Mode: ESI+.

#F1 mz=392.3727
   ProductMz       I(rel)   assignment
     375.346          999 C22H47O4+ loss of NH3
     307.154           70
     267.222           64
     207.158          149  C10H23O4+
     155.893           66
     151.097          213
     145.122          127   C8H17O2+
     133.087           68
     125.060          326
     100.932           58
      89.060          604
      85.101           93     C6H13+
      83.086           81     C6H11+
      71.086          310     C5H11+
      69.070           77      C5H9+
      57.070          413      C4H9+
Annotation: [M+NH4]+ of C22H46O4; a weak lead is 1-[2-[2-(2-butoxyethoxy)ethoxy]ethoxy]dodecane, CCCCCCCCCCCCOCCOCCOCCOCCCC or something close to it. Likely class: Organooxygen compounds. (p = 0.64). Observed at 645 s.
Chance of each structure for C22H46O4 [M+NH4]+: 1-[2-[2-(2-butoxyethoxy)ethoxy]ethoxy]dodecane, CCCCCCCCCCCCOCCOCCOCCOCCCC (0.64); something else (0.36)

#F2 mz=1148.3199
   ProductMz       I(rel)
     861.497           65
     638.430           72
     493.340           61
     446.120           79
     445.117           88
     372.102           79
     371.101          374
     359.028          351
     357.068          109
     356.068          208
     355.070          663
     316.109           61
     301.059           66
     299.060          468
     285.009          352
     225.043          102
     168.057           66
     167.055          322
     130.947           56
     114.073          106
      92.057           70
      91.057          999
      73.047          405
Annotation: Likely siloxane background ion. (p = 0.95). Observed at 651 s.

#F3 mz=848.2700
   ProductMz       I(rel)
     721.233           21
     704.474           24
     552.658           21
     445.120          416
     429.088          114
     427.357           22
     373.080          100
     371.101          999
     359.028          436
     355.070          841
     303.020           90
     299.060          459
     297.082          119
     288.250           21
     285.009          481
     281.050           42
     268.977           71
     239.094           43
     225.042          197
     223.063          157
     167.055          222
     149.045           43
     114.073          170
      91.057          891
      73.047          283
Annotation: Likely siloxane background ion. (p = 0.95). Observed at 668 s.

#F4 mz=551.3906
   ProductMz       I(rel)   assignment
     551.392          730 C30H56NaO7+ precursor
     533.478          424
     331.275          121
     330.272          254
     296.294          341
     282.279          412
     255.230          236
     239.228          260
     238.224          597
     237.220          484   C16H29O+
     137.132          141    C10H17+
     123.117          146     C9H15+
     121.101          128     C9H13+
     113.096          237    C7H13O+
     109.101          451     C8H13+
     107.085          240     C8H11+
      97.101          233     C7H13+
      97.065          424     C6H9O+
      96.089          304
      95.085          999     C7H11+
      86.068          129
      85.065          470     C5H9O+
      83.086          295     C6H11+
      82.073          243
      81.070          963      C6H9+
      69.070          477      C5H9+
      67.055          406      C5H7+
      57.070          574      C4H9+
Annotation: Best ion formula, uncertain: C30H56NaO7+. Observed at 646 s.

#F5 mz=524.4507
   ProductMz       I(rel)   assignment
     524.451          999 C28H62NO7+ precursor
     507.424           49 C28H59O7+ loss of NH3
     447.346           19
     339.237           31
     283.174           17
     257.247           22
     189.148           40  C10H21O3+
     177.112           67
     145.122          145   C8H17O2+
     133.086          142
     130.086           19
     117.091           56   C6H13O2+
     111.117           22
     107.070           18
     101.096           99    C6H13O+
      99.117           20
      97.101           28
      89.060          786
      87.044           22
      85.101          198     C6H13+
      83.086           59     C6H11+
      73.065           89     C4H9O+
      71.086          250     C5H11+
      69.070           24
      57.070          345      C4H9+
      55.055           67      C4H7+
Annotation: [M+NH4]+ of C28H58O7; a weak lead is CCCCCCCCCCCCCCCCOCCOCCOCCOCCOCCOCCO or something close to it. Likely class: Organooxygen compounds. (p = 0.65). Observed at 638 s.
Chance of each structure for C28H58O7 [M+NH4]+: CCCCCCCCCCCCCCCCOCCOCCOCCOCCOCCOCCO (0.65); something else (0.35)

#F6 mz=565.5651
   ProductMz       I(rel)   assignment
     565.567          606 C36H73N2O2+ precursor
     547.471          394
     329.268          138
     327.336          156 C20H43N2O+
     311.257          221
     310.309          993  C20H40NO+
     309.325          300  C20H41N2+
     299.304          209 C18H39N2O+
     282.278          999  C18H36NO+
     281.294          272  C18H37N2+
     255.232          283  C16H31O2+
     237.221          870   C16H29O+
     219.210          201    C16H27+
     149.132          181    C11H17+
     137.132          155    C10H17+
     135.117          130    C10H15+
     113.096          203    C7H13O+
     111.080          292    C7H11O+
     109.101          134     C8H13+
      97.065          345     C6H9O+
      95.085          435     C7H11+
      85.065          239     C5H9O+
      83.085          171     C6H11+
      81.070          409      C6H9+
      69.070          203      C5H9+
      67.054          157      C5H7+
      57.070          237      C4H9+
      55.018          175     C3H3O+
Annotation: Best ion formula, uncertain: C36H73N2O2+. (p = 0.57). Observed at 648 s.
Chance of each structure for C36H72N2O2 [M+H]+: N-[2-(hexadecanoylamino)ethyl]octadecanamide, CCCCCCCCCCCCCCCCCC(=O)NCCNC(=O)CCCCCCCCCCCCCCC (0.22); something else (0.78)

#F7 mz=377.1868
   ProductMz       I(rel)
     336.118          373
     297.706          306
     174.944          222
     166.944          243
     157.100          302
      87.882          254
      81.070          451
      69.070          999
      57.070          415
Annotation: By mass alone: 157.100 C12H13+, 81.070 C6H9+, 69.070 C5H9+. Observed at 651 s.

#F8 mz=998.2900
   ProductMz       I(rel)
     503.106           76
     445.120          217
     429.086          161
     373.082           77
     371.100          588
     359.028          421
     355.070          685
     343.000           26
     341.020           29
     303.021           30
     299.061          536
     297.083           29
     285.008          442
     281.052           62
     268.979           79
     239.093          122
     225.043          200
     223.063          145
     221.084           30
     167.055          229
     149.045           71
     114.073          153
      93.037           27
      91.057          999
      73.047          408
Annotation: Likely siloxane background ion. (p = 0.95). Observed at 650 s.

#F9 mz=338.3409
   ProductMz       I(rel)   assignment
     338.341          999 C22H44NO+ precursor
     321.314          167 C22H41O+ loss of NH3
     303.304          126 C22H39+ loss of H2O + NH3
     163.148           40    C12H19+
     149.132           59    C11H17+
     135.116           86    C10H15+
     128.107           41   C7H14NO+
     125.096           32    C8H13O+
     123.117           39     C9H15+
     121.101           64     C9H13+
     114.091           61   C6H12NO+
     111.117           75     C8H15+
     111.080           46    C7H11O+
     109.101           71     C8H13+
     107.085           38     C8H11+
     100.075           49   C5H10NO+
      97.101          163     C7H13+
      97.065           39     C6H9O+
      95.085          109     C7H11+
      93.070           34      C7H9+
      85.101           44     C6H13+
      83.086          163     C6H11+
      81.070           95      C6H9+
      71.086           77     C5H11+
      69.070          135      C5H9+
      67.054           38      C5H7+
      57.070           94      C4H9+
      55.055           47      C4H7+
Annotation: Ion C22H44NO+, likely [M+H]+ of C22H43NO; structure open. Likely class: Fatty Acyls. (p = 0.96). Observed at 630 s.

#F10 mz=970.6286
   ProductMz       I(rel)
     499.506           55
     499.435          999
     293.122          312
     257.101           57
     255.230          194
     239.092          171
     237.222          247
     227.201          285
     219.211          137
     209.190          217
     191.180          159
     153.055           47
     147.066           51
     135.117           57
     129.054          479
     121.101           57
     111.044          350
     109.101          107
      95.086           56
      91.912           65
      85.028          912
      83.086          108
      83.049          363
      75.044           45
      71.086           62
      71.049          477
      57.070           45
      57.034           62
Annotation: By mass alone: 129.054 C6H9O3+, 111.044 C6H7O2+, 109.101 C8H13+, 95.086 C7H11+, 85.028 C4H5O2+, 83.086 C6H11+, 83.049 C5H7O+, 71.049 C4H7O+. Observed at 642 s.

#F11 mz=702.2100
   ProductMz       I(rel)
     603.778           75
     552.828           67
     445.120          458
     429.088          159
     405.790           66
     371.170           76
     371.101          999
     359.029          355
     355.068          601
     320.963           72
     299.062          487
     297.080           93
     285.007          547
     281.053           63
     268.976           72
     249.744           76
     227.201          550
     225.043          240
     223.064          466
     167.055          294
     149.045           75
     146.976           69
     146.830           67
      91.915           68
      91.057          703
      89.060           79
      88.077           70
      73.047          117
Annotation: Likely siloxane background ion. (p = 0.95). Observed at 652 s.

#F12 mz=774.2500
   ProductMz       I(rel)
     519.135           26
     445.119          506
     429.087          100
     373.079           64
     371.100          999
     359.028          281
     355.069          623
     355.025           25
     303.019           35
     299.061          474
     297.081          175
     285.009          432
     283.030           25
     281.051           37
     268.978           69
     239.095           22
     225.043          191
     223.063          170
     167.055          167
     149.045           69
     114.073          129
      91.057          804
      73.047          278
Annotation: Likely siloxane background ion. (p = 0.95). Observed at 660 s.

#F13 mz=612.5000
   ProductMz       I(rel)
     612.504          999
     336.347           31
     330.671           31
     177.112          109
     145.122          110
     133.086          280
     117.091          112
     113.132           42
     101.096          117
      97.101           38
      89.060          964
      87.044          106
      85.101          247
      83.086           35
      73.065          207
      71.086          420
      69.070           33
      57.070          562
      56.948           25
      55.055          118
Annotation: By mass alone: 145.122 C8H17O2+, 133.086 C6H13O3+, 117.091 C6H13O2+, 101.096 C6H13O+, 89.060 C4H9O2+, 87.044 C4H7O2+, 85.101 C6H13+, 73.065 C4H9O+, 71.086 C5H11+. Observed at 635 s.

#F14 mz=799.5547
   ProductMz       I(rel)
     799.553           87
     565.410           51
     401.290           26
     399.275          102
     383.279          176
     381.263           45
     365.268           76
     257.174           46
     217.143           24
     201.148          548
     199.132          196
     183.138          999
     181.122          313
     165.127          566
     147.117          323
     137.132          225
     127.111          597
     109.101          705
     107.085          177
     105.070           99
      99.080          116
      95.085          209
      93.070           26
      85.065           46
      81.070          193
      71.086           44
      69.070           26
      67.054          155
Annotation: By mass alone: 165.127 C11H17O+, 147.117 C11H15+, 137.132 C10H17+, 127.111 C8H15O+, 109.101 C8H13+, 107.085 C8H11+, 105.070 C8H9+, 99.080 C6H11O+, 95.085 C7H11+, 81.070 C6H9+, 67.054 C5H7+. Observed at 624 s.

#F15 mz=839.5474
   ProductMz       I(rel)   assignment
     839.547          770 C44H80NaO13+ precursor
     725.438           30
     639.408           96
     623.412          175
     525.305           63  C28H45O9+
     439.266          665 C22H40NaO7+
     423.271          862 C22H40NaO6+
     405.263           24
     349.234           78 C19H34NaO4+
     325.161          639 C15H26NaO6+
     297.166           26
     241.141           21
     239.125          814 C11H20NaO4+
     223.130          999 C11H20NaO3+
     221.114          136 C11H18NaO3+
     183.138           23
     165.127           34
     147.117           72    C11H15+
     137.133           60    C10H17+
     127.111          145    C8H15O+
     125.021          261  C4H6NaO3+
     109.101          211     C8H13+
     105.070           23
      95.085           65     C7H11+
      91.911           29
      81.070           65      C6H9+
      67.055           64      C5H7+
Annotation: Ion C44H80NaO13+, likely [M+Na]+ of C44H80O13; structure open. Another ion of the same compound would help confirm this. (p = 0.90). Observed at 622 s.

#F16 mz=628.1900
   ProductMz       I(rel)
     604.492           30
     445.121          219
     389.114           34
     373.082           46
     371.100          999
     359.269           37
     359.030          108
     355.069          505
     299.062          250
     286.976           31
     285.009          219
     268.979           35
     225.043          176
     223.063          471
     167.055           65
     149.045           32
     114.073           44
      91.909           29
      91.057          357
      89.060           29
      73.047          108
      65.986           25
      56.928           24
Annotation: Likely siloxane background ion. (p = 0.95). Observed at 639 s.

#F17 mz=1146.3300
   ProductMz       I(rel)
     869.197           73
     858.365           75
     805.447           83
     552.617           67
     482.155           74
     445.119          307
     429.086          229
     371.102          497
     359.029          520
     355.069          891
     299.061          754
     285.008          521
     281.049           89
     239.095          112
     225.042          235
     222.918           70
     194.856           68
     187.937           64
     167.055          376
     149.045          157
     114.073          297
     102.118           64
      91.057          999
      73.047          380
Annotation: Likely siloxane background ion. (p = 0.95). Observed at 648 s.

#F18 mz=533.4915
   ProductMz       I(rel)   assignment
     533.492          999 C35H65O3+ precursor
     163.148           42    C12H19+
     161.132           40    C12H17+
     151.148           34    C11H19+
     149.132           52    C11H17+
     147.117           35    C11H15+
     137.132           49    C10H17+
     135.117           75    C10H15+
     133.101           35    C10H13+
     123.117          108     C9H15+
     121.101           98     C9H13+
     119.085           35     C9H11+
     111.117           34     C8H15+
     109.101          189     C8H13+
     107.085           81     C8H11+
      97.101           90     C7H13+
      95.085          254     C7H11+
      93.070           74      C7H9+
      83.086          112     C6H11+
      81.070          241      C6H9+
      79.054           33      C6H7+
      75.044           45    C3H7O2+
      71.086           36     C5H11+
      69.070          169      C5H9+
      67.054          136      C5H7+
      57.070           41      C4H9+
      57.034           38     C3H5O+
      55.055           64      C4H7+
Annotation: Best ion formula, uncertain: C35H65O3+. (p = 0.74). Observed at 641 s.

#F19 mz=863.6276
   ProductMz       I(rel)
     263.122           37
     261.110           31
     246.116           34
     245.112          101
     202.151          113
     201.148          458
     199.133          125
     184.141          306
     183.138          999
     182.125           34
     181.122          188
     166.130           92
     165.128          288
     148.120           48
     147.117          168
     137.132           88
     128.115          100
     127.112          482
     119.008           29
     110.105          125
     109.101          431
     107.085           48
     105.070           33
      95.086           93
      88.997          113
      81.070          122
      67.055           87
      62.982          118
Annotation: By mass alone: 147.117 C11H15+, 137.132 C10H17+, 127.112 C8H15O+, 109.101 C8H13+, 95.086 C7H11+, 81.070 C6H9+, 67.055 C5H7+. Observed at 624 s.

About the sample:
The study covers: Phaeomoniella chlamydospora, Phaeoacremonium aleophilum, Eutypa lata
MS platform: Q Exactive
Material: fungal culture extract
Project: Fungal Siderophores
Accession: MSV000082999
